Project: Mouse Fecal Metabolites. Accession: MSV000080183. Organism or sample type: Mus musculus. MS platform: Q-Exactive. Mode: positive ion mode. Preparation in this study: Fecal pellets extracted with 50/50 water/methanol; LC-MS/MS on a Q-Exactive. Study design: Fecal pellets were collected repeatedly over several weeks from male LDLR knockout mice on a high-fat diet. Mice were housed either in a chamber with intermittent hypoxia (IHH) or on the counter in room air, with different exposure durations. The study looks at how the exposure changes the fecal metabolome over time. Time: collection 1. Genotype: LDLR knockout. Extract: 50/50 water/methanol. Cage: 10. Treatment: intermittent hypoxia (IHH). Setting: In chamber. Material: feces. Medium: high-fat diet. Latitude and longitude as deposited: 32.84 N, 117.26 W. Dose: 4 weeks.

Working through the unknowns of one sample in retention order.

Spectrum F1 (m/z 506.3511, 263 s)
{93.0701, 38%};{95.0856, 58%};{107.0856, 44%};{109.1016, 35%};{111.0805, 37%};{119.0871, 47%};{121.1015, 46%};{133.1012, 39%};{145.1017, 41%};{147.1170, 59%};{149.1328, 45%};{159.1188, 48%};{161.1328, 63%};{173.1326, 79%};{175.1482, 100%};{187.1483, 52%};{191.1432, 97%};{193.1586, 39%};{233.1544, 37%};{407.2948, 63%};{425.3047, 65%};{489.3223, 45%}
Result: Losses from the precursor: NH3 to 489.3223. By mass alone: 173.1326 C13H17+, 161.1328 C12H17+, 149.1328 C11H17+, 147.1170 C11H15+, 145.1017 C11H13+, 133.1012 C10H13+, 121.1015 C9H13+, 109.1016 C8H13+, 107.0856 C8H11+, 95.0856 C7H11+, 93.0701 C7H9+. No formula scored well. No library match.

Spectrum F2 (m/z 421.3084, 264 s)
{81.0699, 40%} C6H9+;{95.0855, 60%} C7H11+;{107.0856, 45%} C8H11+;{109.1013, 39%} C8H13+;{119.0857, 34%} C9H11+;{121.1012, 37%} C9H13+;{131.0858, 40%} C10H11+;{135.1173, 44%} C10H15+;{145.1012, 80%} C11H13+;{147.1190, 31%};{157.1015, 30%} C12H13+;{159.1167, 32%} C12H15+;{171.1168, 37%} C13H15+;{173.1327, 100%} C13H17+;{175.1480, 31%} C13H19+;{185.1330, 36%} C14H17+;{187.1481, 54%} C14H19+;{199.1485, 86%} C15H19+;{213.1639, 90%} C16H21+;{267.2112, 47%} C20H27+ (C9H14O2 lost);{353.2467, 34%} C24H33O2+ (C5H8 lost);{421.3077, 50%} C29H41O2+ (precursor)
Result: Ion formula C29H41O2+; adduct and structure open. This scan alone may not settle the call.

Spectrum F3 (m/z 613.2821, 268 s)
{126.0221, 39%} C2H8NO3S+;{159.1167, 7%} C12H15+;{199.1483, 8%} C15H19+;{208.0639, 14%} C7H14NO4S+;{209.1327, 17%};{211.1483, 4%} C16H19+;{213.1640, 8%} C16H21+;{227.1432, 17%} C16H19O+;{227.1827, 6%} C14H27S+;{241.1942, 5%} C18H25+;{319.2417, 25%};{320.2451, 7%};{337.2521, 53%};{338.2556, 13%};{462.2675, 100%};{463.2709, 33%};{464.2688, 7%} C22H42NO7S+ (C4H7NO3S lost);{480.2783, 39%};{481.2814, 13%};{498.2891, 18%} C23H48NO6S2+ (C3HNO4 lost);{499.2925, 6%};{516.2990, 7%} C26H46NO7S+ (H3NO3S lost)
Result: Tentatively 3-Sulfocholyltaurine, CC(CCC(=O)NCCS(=O)(=O)O)C1CCC2C3C(O)CC4CC(OS(=O)(=O)O)CCC4(C)C3CC(O)C12C or a related isomer (C26H45NO10S2, [M+NH4]+). Likely class: Steroids and steroid derivatives.
Chance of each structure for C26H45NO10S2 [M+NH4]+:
3-Sulfocholyltaurine, CC(CCC(=O)NCCS(=O)(=O)O)C1CCC2C3C(O)CC4CC(OS(=O)(=O)O)CCC4(C)C3CC(O)C12C, p=28%
CC(CCC(=O)NCCS(=O)(=O)O)C1CCC2C3C(OS(=O)(=O)O)CC4CC(O)CCC4(C)C3CC(O)C12C, p=14%
CC(CCC(=O)NCCS(=O)(=O)O)C1CCC2C3C(O)CC4CC(O)CCC4(C)C3CC(OS(=O)(=O)O)C12C (in silico), p=3%
none of these, p=55%

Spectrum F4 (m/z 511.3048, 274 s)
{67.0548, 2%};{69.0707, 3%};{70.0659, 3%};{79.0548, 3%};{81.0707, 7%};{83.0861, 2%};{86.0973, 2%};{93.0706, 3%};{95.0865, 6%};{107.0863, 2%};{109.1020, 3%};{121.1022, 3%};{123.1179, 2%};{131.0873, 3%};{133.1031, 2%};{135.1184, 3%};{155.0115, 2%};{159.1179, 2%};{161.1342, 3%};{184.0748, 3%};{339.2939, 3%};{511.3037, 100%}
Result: By mass alone: 159.1179 C12H15+, 123.1179 C9H15+, 121.1022 C9H13+, 109.1020 C8H13+, 107.0863 C8H11+, 95.0865 C7H11+, 93.0706 C7H9+, 86.0973 C5H12N+, 83.0861 C6H11+, 81.0707 C6H9+, 79.0548 C6H7+, 70.0659 C4H8N+, 69.0707 C5H9+, 67.0548 C5H7+. Often a marker: 70.0659 (proline immonium); isomers are possible. No formula scored well. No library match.

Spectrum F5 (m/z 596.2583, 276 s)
{124.0757, 4%} C7H10NO+;{126.0221, 32%} C2H8NO3S+;{159.1169, 6%} C12H15+;{162.0550, 7%} C9H8NO2+;{180.1021, 100%} C10H14NO2+;{181.1054, 16%};{199.1484, 6%} C15H19+;{208.0629, 14%} C7H14NO4S+;{209.1327, 12%} C16H17+;{213.1638, 5%} C16H21+;{227.1433, 9%} C16H19O+;{303.1695, 17%};{304.1728, 7%};{305.1854, 4%};{319.2416, 13%} C24H31+;{320.2454, 4%};{337.2520, 26%} C24H33O+;{338.2551, 7%};{462.2677, 34%};{463.2705, 13%};{464.2813, 8%};{480.2784, 5%}
Result: Tentatively 3-Sulfocholyltaurine, CC(CCC(=O)NCCS(=O)(=O)O)C1CCC2C3C(O)CC4CC(OS(=O)(=O)O)CCC4(C)C3CC(O)C12C or a related isomer (C26H45NO10S2, [M+H]+). Likely class: Steroids and steroid derivatives.
Chance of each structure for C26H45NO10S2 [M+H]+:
3-Sulfocholyltaurine, CC(CCC(=O)NCCS(=O)(=O)O)C1CCC2C3C(O)CC4CC(OS(=O)(=O)O)CCC4(C)C3CC(O)C12C, p=17%
CC(CCC(=O)NCCS(=O)(=O)O)C1CCC2C3C(OS(=O)(=O)O)CC4CC(O)CCC4(C)C3CC(O)C12C, p=9%
CC(CCC(=O)NCCS(=O)(=O)O)C1CCC2C3C(OS(=O)(=O)O)C(O)C4CC(O)CCC4(C)C3CCC12C, p=5%
none of these, p=69%

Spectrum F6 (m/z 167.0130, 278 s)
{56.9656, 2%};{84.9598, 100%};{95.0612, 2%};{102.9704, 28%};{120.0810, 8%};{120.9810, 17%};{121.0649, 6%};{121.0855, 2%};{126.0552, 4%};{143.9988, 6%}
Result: Reads as inorganic or metal-containing ion.

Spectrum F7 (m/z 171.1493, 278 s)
{55.0548, 11%} C4H7+ (C5H12N2O lost);{69.0706, 2%};{72.0447, 65%} C3H6NO+ (C6H13N lost);{81.0710, 2%};{83.0856, 21%} C6H11+ (C3H8N2O lost);{88.9536, 6%};{89.0710, 95%} C3H9N2O+ (C6H10 lost);{90.0749, 2%};{100.1132, 7%} C6H14N+ (C3H5NO lost);{109.1021, 2%};{111.0449, 3%};{112.0769, 2%};{122.0194, 25%};{126.0930, 4%};{128.1453, 2%};{130.9678, 4%};{132.0054, 4%};{148.9773, 8%};{149.9425, 4%};{150.0144, 36%};{171.1493, 100%} C9H19N2O+ (precursor)
Result: Tentatively 3-Cyclohexyl-1,1-dimethylurea, CN(C)C(=O)NC1CCCCC1 (C9H18N2O, [M+H]+).
Chance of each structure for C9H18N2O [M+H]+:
3-Cyclohexyl-1,1-dimethylurea, CN(C)C(=O)NC1CCCCC1, p=62%
none of these, p=38%

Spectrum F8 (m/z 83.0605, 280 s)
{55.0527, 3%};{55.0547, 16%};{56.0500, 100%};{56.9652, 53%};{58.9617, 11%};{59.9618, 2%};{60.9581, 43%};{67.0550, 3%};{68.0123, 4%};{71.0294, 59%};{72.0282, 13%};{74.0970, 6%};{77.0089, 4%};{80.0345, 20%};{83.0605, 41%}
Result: Ion formula C4H7N2+; adduct and structure open. This scan alone may not settle the call. Much of the strong signal is not assigned to this ion.
